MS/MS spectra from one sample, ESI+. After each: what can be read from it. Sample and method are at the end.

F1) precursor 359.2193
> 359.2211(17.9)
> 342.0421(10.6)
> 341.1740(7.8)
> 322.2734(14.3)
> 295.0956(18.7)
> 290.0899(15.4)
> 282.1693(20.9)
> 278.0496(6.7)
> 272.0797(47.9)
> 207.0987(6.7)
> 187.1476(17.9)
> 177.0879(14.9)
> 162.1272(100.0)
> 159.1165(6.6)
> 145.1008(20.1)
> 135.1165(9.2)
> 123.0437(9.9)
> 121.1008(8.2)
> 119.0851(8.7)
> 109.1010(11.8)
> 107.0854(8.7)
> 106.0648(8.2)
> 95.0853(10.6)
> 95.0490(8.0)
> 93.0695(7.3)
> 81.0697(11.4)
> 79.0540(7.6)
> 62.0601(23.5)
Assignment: Best ion formula, uncertain: C22H31O4+. A better scan would help confirm this. Much of the strong signal is not assigned to this ion. Eluted at 305 s.

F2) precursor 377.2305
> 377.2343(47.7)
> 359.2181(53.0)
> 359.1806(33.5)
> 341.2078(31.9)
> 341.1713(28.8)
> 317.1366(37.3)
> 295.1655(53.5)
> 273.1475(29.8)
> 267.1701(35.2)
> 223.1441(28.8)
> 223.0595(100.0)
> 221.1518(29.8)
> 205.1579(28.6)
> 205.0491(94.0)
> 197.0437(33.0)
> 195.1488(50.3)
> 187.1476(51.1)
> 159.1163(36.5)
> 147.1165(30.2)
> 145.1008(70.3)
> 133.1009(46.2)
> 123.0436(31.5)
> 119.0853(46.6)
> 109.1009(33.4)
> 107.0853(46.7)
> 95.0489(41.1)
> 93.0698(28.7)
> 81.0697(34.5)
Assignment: C22H33O5+; most likely C22H32O5 as [M+H]+. No structure assigned. (p = 0.73). Eluted at 306 s.
Assigned peaks: 377.2343 = C22H33O5+ (precursor); 273.1475 = C17H21O3+; 223.0595 = C11H11O5+; 205.1579 = C14H21O+; 205.0491 = C11H9O4+; 197.0437 = C9H9O5+; 187.1476 = C14H19+; 159.1163 = C12H15+; 147.1165 = C11H15+; 145.1008 = C11H13+; 133.1009 = C10H13+; 123.0436 = C7H7O2+; 119.0853 = C9H11+; 109.1009 = C8H13+; 107.0853 = C8H11+; 95.0489 = C6H7O+; 93.0698 = C7H9+; 81.0697 = C6H9+

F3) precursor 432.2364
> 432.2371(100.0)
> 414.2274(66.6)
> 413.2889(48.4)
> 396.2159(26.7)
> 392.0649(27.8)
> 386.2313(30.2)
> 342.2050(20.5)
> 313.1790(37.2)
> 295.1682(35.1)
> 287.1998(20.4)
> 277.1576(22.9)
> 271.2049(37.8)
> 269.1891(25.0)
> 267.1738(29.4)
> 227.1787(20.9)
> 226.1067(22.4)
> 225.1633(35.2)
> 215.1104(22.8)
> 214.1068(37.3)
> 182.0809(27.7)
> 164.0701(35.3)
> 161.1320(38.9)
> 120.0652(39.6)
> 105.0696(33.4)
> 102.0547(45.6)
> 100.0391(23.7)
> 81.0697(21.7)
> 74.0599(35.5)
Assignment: Best ion formula, uncertain: C24H34NO6+. (p = 0.77). Eluted at 307 s.
Assigned peaks: 432.2371 = C24H34NO6+ (precursor); 414.2274 = C24H32NO5+ (loss of H2O); 396.2159 = C24H30NO4+ (loss of 2 H2O); 386.2313 = C23H32NO4+ (loss of CH2O2); 342.2050 = C21H28NO3+ (loss of C3H6O3); 313.1790 = C20H25O3+; 295.1682 = C20H23O2+; 287.1998 = C19H27O2+; 271.2049 = C19H27O+; 269.1891 = C19H25O+; 267.1738 = C19H23O+; 227.1787 = C17H23+; 226.1067 = C11H16NO4+; 225.1633 = C17H21+; 214.1068 = C10H16NO4+; 182.0809 = C9H12NO3+; 164.0701 = C9H10NO2+; 161.1320 = C12H17+; 120.0652 = C4H10NO3+; 105.0696 = C8H9+; 102.0547 = C4H8NO2+; 100.0391 = C4H6NO2+; 81.0697 = C6H9+; 74.0599 = C3H8NO+

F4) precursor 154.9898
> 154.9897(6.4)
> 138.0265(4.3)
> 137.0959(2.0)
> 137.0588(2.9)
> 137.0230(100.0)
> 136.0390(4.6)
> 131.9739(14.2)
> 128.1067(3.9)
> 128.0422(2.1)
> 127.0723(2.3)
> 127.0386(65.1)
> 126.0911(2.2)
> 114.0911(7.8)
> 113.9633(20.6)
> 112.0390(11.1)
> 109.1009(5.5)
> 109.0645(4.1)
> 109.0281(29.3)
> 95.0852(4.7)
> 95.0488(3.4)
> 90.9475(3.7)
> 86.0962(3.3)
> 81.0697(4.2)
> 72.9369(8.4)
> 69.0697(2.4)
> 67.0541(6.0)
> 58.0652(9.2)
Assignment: Probably not a sample metabolite as such: iron adduct ion, FeC4H7N2O+. A better scan would help confirm this. (p = 0.91). Eluted at 307 s.

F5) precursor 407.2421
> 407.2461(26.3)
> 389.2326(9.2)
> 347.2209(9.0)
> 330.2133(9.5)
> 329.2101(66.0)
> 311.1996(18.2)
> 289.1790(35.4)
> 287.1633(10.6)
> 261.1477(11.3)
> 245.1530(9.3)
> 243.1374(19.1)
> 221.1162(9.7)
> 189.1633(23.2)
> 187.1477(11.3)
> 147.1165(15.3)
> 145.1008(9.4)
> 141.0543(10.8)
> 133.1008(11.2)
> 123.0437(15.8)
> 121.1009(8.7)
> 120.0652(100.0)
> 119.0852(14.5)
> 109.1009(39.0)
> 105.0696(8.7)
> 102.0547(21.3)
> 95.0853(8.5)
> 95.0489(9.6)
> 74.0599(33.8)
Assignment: C23H35O6+; most likely C23H34O6 as [M+H]+. No structure assigned. (p = 0.97). Eluted at 308 s.
Assigned peaks: 407.2461 = C23H35O6+ (precursor); 389.2326 = C23H33O5+ (loss of H2O); 347.2209 = C21H31O4+ (loss of C2H4O2); 329.2101 = C21H29O3+ (loss of C2H6O3); 311.1996 = C21H27O2+ (loss of C2H8O4); 289.1790 = C18H25O3+; 287.1633 = C18H23O3+; 261.1477 = C16H21O3+; 245.1530 = C16H21O2+; 243.1374 = C16H19O2+; 221.1162 = C13H17O3+; 189.1633 = C14H21+; 187.1477 = C14H19+; 147.1165 = C11H15+; 145.1008 = C11H13+; 141.0543 = C7H9O3+; 133.1008 = C10H13+; 123.0437 = C7H7O2+; 119.0852 = C9H11+; 109.1009 = C8H13+; 105.0696 = C8H9+; 95.0853 = C7H11+; 95.0489 = C6H7O+

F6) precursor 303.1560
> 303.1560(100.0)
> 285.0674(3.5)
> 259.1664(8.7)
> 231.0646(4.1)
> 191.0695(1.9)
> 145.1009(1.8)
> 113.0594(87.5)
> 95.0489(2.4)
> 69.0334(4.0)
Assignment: [M+Na]+ of C16H24O4, probably CC1CCCC=CC2CC(O)CC2C(O)C=CC(=O)O1. (p = 0.71). Eluted at 309 s.
Assigned peaks: 303.1560 = C16H24NaO4+ (precursor); 259.1664 = C15H24NaO2+ (loss of CO2); 113.0594 = C6H9O2+; 69.0334 = C4H5O+
Ranked candidates for C16H24O4 [M+Na]+: CC1CCCC=CC2CC(O)CC2C(O)C=CC(=O)O1: 71%; CC1CCC2C(C)C(=O)OC34CC23C1CCC(C)(O)O4: 7%; none of these: 22%

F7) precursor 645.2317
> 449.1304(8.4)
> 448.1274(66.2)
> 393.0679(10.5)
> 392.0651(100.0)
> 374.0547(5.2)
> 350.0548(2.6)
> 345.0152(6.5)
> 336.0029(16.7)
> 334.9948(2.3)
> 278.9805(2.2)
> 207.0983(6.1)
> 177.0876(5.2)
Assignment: Best ion formula, uncertain: C33H39O13+. What was isolated is the M+2 isotope of that ion. Eluted at 310 s.

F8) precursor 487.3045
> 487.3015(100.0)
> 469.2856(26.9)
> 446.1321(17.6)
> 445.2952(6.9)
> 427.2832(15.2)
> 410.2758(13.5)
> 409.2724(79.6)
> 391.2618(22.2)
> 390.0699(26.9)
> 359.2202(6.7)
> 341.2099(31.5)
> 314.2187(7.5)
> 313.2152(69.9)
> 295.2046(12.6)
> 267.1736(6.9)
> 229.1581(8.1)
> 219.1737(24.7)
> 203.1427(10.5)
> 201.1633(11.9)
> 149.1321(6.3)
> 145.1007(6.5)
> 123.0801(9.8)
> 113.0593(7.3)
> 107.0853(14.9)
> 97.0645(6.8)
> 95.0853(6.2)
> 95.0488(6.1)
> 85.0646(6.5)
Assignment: C29H43O6+; most likely C29H42O6 as [M+H]+. No structure assigned. A better scan would help confirm this. (p = 0.75). Eluted at 310 s.
Assigned peaks: 487.3015 = C29H43O6+ (precursor); 445.2952 = C27H41O5+ (loss of C2H2O); 427.2832 = C27H39O4+ (loss of C2H4O2); 409.2724 = C27H37O3+ (loss of C2H6O3); 391.2618 = C27H35O2+ (loss of C2H8O4); 359.2202 = C22H31O4+; 341.2099 = C22H29O3+; 313.2152 = C21H29O2+; 295.2046 = C21H27O+; 267.1736 = C19H23O+; 229.1581 = C16H21O+; 219.1737 = C15H23O+; 203.1427 = C14H19O+; 201.1633 = C15H21+; 149.1321 = C11H17+; 145.1007 = C11H13+; 123.0801 = C8H11O+; 113.0593 = C6H9O2+; 107.0853 = C8H11+; 97.0645 = C6H9O+; 95.0853 = C7H11+; 95.0488 = C6H7O+; 85.0646 = C5H9O+

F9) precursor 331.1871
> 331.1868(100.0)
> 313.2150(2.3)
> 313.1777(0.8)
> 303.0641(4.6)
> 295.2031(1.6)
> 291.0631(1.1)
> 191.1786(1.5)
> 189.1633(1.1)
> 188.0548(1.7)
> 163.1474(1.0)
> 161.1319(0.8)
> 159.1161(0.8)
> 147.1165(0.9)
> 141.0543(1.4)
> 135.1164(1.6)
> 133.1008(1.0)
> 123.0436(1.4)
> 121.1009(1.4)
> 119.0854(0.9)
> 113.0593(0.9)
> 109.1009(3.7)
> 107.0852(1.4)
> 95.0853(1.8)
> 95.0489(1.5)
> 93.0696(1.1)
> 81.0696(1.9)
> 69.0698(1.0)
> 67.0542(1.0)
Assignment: Ion formula C18H28NaO4+; adduct and structure open. This ion alone may not settle the call. (p = 0.96). Eluted at 310 s.
Assigned peaks: 331.1868 = C18H28NaO4+ (precursor); 313.1777 = C18H26NaO3+ (loss of H2O); 191.1786 = C14H23+; 189.1633 = C14H21+; 163.1474 = C12H19+; 161.1319 = C12H17+; 159.1161 = C12H15+; 147.1165 = C11H15+; 141.0543 = C7H9O3+; 135.1164 = C10H15+; 133.1008 = C10H13+; 123.0436 = C7H7O2+; 119.0854 = C9H11+; 113.0593 = C6H9O2+; 109.1009 = C8H13+; 107.0852 = C8H11+; 95.0853 = C7H11+; 95.0489 = C6H7O+; 93.0696 = C7H9+; 81.0696 = C6H9+; 69.0698 = C5H9+; 67.0542 = C5H7+

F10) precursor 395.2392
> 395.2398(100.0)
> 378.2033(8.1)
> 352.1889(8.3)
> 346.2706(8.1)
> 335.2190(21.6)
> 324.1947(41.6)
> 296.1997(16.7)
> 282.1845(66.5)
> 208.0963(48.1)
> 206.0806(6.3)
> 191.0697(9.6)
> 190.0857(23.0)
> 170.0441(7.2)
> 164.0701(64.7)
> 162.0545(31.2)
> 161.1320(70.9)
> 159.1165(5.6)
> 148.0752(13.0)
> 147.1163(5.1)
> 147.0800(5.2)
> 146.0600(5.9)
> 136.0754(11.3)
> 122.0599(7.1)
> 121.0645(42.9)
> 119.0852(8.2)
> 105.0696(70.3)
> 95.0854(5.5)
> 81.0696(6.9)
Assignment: Ion formula C20H36NaO6+; adduct and structure open. A better scan would help confirm this. Eluted at 312 s.

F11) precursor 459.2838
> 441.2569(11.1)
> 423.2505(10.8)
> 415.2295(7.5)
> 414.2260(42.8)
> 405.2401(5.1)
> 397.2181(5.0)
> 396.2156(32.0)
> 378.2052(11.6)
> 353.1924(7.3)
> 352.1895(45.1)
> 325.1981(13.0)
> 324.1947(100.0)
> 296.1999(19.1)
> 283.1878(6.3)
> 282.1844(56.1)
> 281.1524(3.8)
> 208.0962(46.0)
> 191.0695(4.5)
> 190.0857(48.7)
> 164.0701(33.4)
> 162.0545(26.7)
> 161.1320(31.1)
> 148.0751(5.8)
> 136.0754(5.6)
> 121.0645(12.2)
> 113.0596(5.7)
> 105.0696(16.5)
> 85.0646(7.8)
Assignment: Best ion formula, uncertain: C26H39N2O5+. (p = 0.77). Eluted at 313 s.
Assigned peaks: 414.2260 = C24H32NO5+ (loss of C2H7N); 396.2156 = C24H30NO4+ (loss of C2H9NO); 378.2052 = C24H28NO3+ (loss of C2H11NO2); 324.1947 = C21H26NO2+; 296.1999 = C20H26NO+; 282.1844 = C19H24NO+; 208.0962 = C11H14NO3+; 191.0695 = C11H11O3+; 190.0857 = C11H12NO2+; 164.0701 = C9H10NO2+; 162.0545 = C9H8NO2+; 161.1320 = C12H17+; 148.0751 = C9H10NO+; 136.0754 = C8H10NO+; 121.0645 = C8H9O+; 113.0596 = C6H9O2+; 105.0696 = C8H9+; 85.0646 = C5H9O+

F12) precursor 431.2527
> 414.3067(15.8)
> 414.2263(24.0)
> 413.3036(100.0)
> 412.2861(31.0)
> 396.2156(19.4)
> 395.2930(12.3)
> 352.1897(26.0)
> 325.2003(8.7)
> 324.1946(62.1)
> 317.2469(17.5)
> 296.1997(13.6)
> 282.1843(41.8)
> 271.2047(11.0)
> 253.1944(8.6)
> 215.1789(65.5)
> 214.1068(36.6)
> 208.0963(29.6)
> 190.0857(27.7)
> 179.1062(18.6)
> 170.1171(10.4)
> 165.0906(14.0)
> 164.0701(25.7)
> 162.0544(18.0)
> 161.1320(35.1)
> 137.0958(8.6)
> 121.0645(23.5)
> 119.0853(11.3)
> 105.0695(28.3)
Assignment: C24H35N2O5+; most likely C24H31NO5 as [M+NH4]+. No structure assigned. (p = 0.80). Eluted at 313 s.
Assigned peaks: 414.2263 = C24H32NO5+ (loss of NH3); 396.2156 = C24H30NO4+ (loss of H2O + NH3); 352.1897 = C22H26NO3+ (loss of C2H9NO2); 324.1946 = C21H26NO2+; 317.2469 = C21H33O2+; 296.1997 = C20H26NO+; 282.1843 = C19H24NO+; 271.2047 = C19H27O+; 253.1944 = C19H25+; 215.1789 = C16H23+; 214.1068 = C10H16NO4+; 208.0963 = C11H14NO3+; 190.0857 = C11H12NO2+; 179.1062 = C11H15O2+; 170.1171 = C9H16NO2+; 165.0906 = C10H13O2+; 164.0701 = C9H10NO2+; 162.0544 = C9H8NO2+; 161.1320 = C12H17+; 137.0958 = C9H13O+; 121.0645 = C8H9O+; 119.0853 = C9H11+; 105.0695 = C8H9+

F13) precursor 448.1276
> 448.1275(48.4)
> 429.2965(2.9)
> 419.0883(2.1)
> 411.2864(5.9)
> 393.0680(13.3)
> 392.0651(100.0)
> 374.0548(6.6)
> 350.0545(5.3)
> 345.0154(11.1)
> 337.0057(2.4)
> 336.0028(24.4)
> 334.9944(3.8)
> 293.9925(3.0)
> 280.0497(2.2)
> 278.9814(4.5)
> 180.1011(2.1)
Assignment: Likely metal adduct ion. (p = 0.50). Eluted at 314 s.

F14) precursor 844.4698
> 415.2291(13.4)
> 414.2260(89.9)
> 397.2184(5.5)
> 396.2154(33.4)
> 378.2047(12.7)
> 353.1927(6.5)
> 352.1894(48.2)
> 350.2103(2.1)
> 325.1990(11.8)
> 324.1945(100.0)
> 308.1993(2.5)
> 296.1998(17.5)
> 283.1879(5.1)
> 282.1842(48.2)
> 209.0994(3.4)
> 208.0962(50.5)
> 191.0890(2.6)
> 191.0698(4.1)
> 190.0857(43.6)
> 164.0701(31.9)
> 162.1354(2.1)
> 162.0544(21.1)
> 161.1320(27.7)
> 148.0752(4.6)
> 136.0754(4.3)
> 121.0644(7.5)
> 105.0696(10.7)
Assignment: Best ion formula, uncertain: C48H66N3O10+. This ion alone may not settle the call. (p = 0.63). Eluted at 314 s.
Assigned peaks: 414.2260 = C24H32NO5+; 396.2154 = C24H30NO4+; 378.2047 = C24H28NO3+; 352.1894 = C22H26NO3+; 324.1945 = C21H26NO2+; 296.1998 = C20H26NO+; 282.1842 = C19H24NO+; 208.0962 = C11H14NO3+; 191.0698 = C11H11O3+; 190.0857 = C11H12NO2+; 164.0701 = C9H10NO2+; 162.0544 = C9H8NO2+; 161.1320 = C12H17+; 148.0752 = C9H10NO+; 136.0754 = C8H10NO+; 121.0644 = C8H9O+; 105.0696 = C8H9+

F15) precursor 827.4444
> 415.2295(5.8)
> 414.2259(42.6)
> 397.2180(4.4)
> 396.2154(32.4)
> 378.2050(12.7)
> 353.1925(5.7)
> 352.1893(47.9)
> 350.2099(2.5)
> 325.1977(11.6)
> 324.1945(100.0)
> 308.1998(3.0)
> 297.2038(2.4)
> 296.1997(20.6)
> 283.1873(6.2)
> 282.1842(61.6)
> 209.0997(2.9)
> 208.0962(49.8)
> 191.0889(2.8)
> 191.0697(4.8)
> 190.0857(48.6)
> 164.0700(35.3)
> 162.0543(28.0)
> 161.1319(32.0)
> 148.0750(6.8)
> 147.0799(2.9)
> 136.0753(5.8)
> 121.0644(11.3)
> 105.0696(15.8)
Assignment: Best ion formula, uncertain: C48H63N2O10+. (p = 0.77). Eluted at 314 s.
Assigned peaks: 414.2259 = C24H32NO5+; 396.2154 = C24H30NO4+; 378.2050 = C24H28NO3+; 352.1893 = C22H26NO3+; 324.1945 = C21H26NO2+; 296.1997 = C20H26NO+; 282.1842 = C19H24NO+; 208.0962 = C11H14NO3+; 191.0697 = C11H11O3+; 190.0857 = C11H12NO2+; 164.0700 = C9H10NO2+; 162.0543 = C9H8NO2+; 161.1319 = C12H17+; 148.0750 = C9H10NO+; 136.0753 = C8H10NO+; 121.0644 = C8H9O+; 105.0696 = C8H9+

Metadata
Organism: Alternaria
Acquired on: Q Exactive
Preparation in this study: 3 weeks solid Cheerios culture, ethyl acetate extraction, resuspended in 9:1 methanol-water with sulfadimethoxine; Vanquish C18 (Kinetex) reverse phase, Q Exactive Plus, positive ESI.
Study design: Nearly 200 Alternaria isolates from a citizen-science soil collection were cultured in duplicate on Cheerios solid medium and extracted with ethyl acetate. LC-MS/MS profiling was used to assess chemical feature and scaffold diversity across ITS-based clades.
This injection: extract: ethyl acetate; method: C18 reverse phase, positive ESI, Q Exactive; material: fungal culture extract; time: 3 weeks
Title: Chemical and Genetic Fungal Diversity
MassIVE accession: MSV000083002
